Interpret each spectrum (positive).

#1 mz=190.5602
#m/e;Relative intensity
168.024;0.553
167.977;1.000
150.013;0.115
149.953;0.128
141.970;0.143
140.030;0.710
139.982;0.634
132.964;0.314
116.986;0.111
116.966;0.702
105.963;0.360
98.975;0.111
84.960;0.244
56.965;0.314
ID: Likely inorganic or metal-containing ion. Estimated probability 0.80. Observed at 4.7 min.

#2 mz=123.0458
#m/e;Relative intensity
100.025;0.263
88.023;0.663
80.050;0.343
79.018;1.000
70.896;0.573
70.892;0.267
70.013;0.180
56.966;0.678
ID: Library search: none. Formula: undetermined. Fragments with one fitting formula: 79.018 C5H3O+. Observed at 6.2 min.

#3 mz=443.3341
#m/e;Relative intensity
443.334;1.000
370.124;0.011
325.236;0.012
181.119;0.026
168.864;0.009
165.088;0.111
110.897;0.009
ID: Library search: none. Formula: undetermined. Observed at 7.2 min.

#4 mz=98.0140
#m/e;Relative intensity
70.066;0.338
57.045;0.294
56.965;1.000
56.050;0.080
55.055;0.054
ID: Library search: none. Formula: undetermined. Observed at 8.1 min.

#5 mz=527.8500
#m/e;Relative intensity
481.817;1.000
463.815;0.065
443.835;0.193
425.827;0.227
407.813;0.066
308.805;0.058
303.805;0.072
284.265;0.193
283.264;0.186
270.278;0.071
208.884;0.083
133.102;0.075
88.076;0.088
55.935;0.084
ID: Likely inorganic or metal-containing ion. Estimated probability 0.80. Observed at 9.0 min.

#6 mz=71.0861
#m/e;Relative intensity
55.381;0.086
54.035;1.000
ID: Tentative composition C5H11+. Possibly formed in the source. Observed at 9.2 min.

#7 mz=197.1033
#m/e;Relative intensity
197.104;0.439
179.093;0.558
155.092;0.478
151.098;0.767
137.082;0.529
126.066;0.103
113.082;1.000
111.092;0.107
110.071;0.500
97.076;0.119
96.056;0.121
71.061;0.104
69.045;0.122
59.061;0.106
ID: Tentative composition C8H13N4O2+. Estimated probability 0.77. Observed at 9.7 min.
Assigned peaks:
  59.061 C2H7N2+
  69.045 C3H5N2+
  71.061 C3H7N2+
  96.056 C4H6N3+
  97.076 C5H9N2+
  110.071 C5H8N3+ loss of C3H5NO2
  111.092 C6H11N2+ loss of C2H2N2O2
  113.082 C4H9N4+ loss of C4H4O2
  126.066 C5H8N3O+ loss of C3H5NO
  137.082 C6H9N4+ loss of C2H4O2
  151.098 C7H11N4+ loss of CH2O2
  155.092 C6H11N4O+ loss of C2H2O
  179.093 C8H11N4O+ loss of H2O
  197.104 C8H13N4O2+ precursor

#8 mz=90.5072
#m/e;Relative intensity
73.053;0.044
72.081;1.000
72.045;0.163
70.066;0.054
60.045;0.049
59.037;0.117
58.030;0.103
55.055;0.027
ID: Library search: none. Formula: undetermined. Observed at 9.8 min.

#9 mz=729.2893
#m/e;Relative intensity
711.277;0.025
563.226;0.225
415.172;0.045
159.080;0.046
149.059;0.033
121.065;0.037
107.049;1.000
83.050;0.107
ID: Tentatively O=C(CCc1ccc(O)cc1)OCC(COC(=O)CCc1ccc(O)cc1)(COC(=O)CCc1ccc(O)cc1)COC(=O)CCc1ccc(O)cc1 (C41H44O12, [M+H]+). Estimated probability 0.69. Observed at 10.5 min.
Assigned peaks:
  83.050 C5H7O+
  107.049 C7H7O+
  159.080 C11H11O+
  415.172 C30H23O2+
Candidates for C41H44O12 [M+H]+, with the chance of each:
  O=C(CCc1ccc(O)cc1)OCC(COC(=O)CCc1ccc(O)cc1)(COC(=O)CCc1ccc(O)cc1)COC(=O)CCc1ccc(O)cc1 69%
  none of these 31%

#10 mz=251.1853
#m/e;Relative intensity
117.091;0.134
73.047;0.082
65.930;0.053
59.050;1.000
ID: Likely Tetrapropylene glycol, CC(O)COC(C)COC(C)COC(C)CO (C12H26O5, [M+H]+). Estimated probability 0.70. Observed at 10.8 min.
Assigned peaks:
  59.050 C3H7O+
  117.091 C6H13O2+
Candidates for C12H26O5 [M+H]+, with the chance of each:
  Tetrapropylene glycol, CC(O)COC(C)COC(C)COC(C)CO 70%
  none of these 30%

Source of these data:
Acquired on: Q Exactive Plus
Study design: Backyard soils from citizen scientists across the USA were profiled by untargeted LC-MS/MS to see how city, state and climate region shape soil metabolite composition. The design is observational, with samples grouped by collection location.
Run details: state: AL; material: backyard soil; setting: city: Pinson; extract: methanol/dichloromethane/ethyl acetate/acetonitrile 1:1:1:1; method: C18 reverse phase, positive mode, Q Exactive Plus
Project: Universtiy of Oklahoma USA soils 2019
Accession: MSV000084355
